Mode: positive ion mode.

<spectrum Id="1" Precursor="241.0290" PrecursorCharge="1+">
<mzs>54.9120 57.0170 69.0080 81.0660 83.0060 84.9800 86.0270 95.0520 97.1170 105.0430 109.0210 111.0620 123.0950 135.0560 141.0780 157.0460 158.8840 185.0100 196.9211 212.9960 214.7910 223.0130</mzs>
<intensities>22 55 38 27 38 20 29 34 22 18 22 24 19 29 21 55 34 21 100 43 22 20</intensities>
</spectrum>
Neutral losses: C2H4 to 212.9960. Elutes at 150 s.

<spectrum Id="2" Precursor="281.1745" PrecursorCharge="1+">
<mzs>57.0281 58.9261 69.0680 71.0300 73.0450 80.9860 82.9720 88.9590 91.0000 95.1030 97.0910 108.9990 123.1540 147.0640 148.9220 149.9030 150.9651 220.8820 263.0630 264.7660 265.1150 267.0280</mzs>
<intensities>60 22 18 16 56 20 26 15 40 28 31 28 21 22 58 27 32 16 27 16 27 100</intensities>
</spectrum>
Ion formula probably C16H25O4+. Some main peaks are unassigned, so the spectrum may be mixed. Elutes at 149 s.

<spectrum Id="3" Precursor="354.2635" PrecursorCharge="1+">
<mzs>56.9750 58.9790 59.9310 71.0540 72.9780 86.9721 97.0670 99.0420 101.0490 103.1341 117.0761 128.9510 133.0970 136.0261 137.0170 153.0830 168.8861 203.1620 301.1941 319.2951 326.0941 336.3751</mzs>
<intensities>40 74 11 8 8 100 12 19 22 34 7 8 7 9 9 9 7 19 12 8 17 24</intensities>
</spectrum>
Ion formula probably C20H36NO4+. Some main peaks are unassigned, so the spectrum may be mixed. Elutes at 148 s.

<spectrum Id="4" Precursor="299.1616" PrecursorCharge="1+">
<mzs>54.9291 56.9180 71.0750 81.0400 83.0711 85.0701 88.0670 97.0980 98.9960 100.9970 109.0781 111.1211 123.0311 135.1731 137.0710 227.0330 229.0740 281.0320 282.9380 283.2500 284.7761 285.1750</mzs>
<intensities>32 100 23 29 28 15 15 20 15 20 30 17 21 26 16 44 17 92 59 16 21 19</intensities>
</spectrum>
Ion formula probably C17H24NaO3+. Another ion of the same compound would help confirm this. Elutes at 154 s.

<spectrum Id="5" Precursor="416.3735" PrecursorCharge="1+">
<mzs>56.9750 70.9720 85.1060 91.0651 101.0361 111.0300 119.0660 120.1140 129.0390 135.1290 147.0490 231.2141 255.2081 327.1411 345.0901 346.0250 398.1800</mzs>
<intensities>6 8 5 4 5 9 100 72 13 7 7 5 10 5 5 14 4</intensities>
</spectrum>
Ion formula probably C24H50NO4+. Some main peaks are unassigned, so the spectrum may be mixed. Elutes at 148 s.

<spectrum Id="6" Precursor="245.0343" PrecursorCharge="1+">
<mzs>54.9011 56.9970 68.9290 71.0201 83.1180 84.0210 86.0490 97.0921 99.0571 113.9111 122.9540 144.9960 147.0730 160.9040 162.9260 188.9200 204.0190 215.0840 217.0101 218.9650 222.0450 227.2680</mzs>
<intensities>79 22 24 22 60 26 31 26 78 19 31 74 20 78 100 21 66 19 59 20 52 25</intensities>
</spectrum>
No annotation. Elutes at 148 s.

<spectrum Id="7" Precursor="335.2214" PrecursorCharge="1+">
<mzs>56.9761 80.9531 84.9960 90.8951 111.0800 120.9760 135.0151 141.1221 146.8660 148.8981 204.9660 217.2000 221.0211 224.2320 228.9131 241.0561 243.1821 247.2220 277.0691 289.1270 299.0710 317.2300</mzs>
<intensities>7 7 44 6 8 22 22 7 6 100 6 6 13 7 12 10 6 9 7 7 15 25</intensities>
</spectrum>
Ion formula probably C20H31O4+. Elutes at 152 s.

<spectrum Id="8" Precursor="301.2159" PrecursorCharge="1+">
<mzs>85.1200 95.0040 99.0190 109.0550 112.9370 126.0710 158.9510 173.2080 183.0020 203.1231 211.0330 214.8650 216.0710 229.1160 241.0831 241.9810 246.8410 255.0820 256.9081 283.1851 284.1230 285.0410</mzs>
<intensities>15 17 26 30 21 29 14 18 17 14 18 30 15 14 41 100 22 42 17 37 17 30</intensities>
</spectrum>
Unknown. Elutes at 148 s.

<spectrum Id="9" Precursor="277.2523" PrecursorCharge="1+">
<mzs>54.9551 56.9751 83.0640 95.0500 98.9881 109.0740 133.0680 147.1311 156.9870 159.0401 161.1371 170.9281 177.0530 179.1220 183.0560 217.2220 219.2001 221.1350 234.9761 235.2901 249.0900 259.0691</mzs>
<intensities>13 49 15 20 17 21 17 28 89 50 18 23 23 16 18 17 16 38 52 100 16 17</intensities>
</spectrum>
Unknown. Elutes at 146 s.

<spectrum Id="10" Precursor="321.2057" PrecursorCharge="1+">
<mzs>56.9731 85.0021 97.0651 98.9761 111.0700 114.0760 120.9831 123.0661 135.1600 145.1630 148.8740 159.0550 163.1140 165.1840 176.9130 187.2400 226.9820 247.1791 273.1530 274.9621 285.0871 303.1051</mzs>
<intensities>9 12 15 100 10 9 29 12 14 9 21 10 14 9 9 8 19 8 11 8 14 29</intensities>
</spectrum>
Not annotated. Elutes at 153 s.

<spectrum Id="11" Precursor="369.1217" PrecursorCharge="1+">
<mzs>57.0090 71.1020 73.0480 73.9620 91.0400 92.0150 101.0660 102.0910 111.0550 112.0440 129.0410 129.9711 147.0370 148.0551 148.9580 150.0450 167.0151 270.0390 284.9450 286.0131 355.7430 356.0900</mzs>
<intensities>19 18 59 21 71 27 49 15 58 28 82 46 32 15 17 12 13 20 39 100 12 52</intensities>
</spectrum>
Not annotated. Elutes at 150 s.

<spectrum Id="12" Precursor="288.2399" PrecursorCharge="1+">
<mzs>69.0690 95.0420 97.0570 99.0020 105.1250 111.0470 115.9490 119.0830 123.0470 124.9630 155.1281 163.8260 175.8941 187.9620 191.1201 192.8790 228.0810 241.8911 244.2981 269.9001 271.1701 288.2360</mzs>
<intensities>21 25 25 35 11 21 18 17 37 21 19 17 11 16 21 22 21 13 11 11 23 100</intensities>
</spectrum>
No confident match or formula. Elutes at 146 s.

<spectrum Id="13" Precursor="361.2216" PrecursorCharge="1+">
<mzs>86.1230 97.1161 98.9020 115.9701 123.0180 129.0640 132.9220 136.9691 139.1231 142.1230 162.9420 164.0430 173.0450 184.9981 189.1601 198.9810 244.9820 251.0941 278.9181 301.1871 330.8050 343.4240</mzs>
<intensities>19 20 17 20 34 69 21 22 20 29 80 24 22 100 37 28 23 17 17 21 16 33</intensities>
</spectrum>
Unassigned. Elutes at 150 s.

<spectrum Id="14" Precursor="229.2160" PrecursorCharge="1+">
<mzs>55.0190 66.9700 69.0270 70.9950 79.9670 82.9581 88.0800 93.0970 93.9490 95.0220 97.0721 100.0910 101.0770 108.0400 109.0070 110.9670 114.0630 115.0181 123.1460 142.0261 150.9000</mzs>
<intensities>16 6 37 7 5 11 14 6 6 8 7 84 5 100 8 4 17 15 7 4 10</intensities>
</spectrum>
Ion formula probably C14H29O2+. Some main peaks are unassigned, so the spectrum may be mixed. Elutes at 154 s.

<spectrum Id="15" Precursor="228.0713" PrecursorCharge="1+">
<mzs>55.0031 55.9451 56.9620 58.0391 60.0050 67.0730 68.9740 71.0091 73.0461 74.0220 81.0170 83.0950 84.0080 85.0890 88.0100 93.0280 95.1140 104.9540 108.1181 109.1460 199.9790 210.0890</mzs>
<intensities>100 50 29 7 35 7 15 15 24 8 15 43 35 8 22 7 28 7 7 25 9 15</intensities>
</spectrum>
No confident match or formula. Elutes at 150 s.

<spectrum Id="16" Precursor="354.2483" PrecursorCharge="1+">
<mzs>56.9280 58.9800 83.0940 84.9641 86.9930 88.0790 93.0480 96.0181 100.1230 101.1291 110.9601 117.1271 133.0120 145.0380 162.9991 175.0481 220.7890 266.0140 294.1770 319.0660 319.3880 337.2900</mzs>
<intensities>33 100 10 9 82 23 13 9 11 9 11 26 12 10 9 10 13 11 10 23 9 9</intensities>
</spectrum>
Unknown. Elutes at 153 s.

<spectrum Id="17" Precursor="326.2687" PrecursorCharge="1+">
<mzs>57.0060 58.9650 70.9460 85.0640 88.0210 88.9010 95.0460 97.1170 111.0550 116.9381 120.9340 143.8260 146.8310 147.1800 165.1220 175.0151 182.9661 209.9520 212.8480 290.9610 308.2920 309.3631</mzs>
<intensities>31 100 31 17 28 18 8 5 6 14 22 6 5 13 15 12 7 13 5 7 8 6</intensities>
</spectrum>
Ion formula probably C19H36NO3+. Some main peaks are unassigned, so the spectrum may be mixed. Elutes at 152 s.

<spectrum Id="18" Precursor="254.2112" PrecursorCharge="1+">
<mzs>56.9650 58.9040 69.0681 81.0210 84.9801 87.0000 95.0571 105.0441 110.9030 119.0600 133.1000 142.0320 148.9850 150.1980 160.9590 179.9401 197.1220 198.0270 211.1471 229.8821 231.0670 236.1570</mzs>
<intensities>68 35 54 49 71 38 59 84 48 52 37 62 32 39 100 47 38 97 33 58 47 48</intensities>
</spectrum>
Unknown. Elutes at 151 s.

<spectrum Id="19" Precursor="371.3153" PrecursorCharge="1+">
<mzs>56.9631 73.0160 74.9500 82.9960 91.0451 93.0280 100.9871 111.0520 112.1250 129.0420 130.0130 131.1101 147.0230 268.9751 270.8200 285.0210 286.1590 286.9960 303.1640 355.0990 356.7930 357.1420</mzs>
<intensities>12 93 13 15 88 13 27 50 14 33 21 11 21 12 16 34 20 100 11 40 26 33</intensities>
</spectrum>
Ion formula probably C22H43O4+. Another ion of the same compound would help confirm this. Some main peaks are unassigned, so the spectrum may be mixed. Elutes at 147 s.

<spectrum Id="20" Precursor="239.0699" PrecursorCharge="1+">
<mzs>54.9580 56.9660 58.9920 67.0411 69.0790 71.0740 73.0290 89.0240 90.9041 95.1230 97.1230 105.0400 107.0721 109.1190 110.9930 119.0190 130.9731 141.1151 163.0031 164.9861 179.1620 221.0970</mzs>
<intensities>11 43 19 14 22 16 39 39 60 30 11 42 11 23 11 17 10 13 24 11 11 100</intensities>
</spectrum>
Ion formula probably C15H11O3+. This scan alone may not settle the call. Elutes at 145 s.

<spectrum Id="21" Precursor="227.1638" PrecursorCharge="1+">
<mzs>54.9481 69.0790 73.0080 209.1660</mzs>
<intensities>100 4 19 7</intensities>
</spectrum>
Ion formula probably C13H23O3+. This scan alone may not settle the call. Some main peaks are unassigned, so the spectrum may be mixed. Elutes at 150 s.

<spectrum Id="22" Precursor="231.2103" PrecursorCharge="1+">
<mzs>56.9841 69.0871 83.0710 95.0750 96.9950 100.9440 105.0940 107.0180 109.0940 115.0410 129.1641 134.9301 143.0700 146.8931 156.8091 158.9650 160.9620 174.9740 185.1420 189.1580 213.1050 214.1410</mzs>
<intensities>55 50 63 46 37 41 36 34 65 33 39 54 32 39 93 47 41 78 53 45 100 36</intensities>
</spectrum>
No confident match or formula. Elutes at 151 s.

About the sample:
Organism: Homo sapiens
MS platform: Orbitrap Eclipse
Sample: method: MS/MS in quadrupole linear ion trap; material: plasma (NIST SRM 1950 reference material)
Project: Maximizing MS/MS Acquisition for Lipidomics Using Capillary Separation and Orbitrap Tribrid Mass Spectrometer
Tags: lipidomics, nanoLC, tribrid instrument
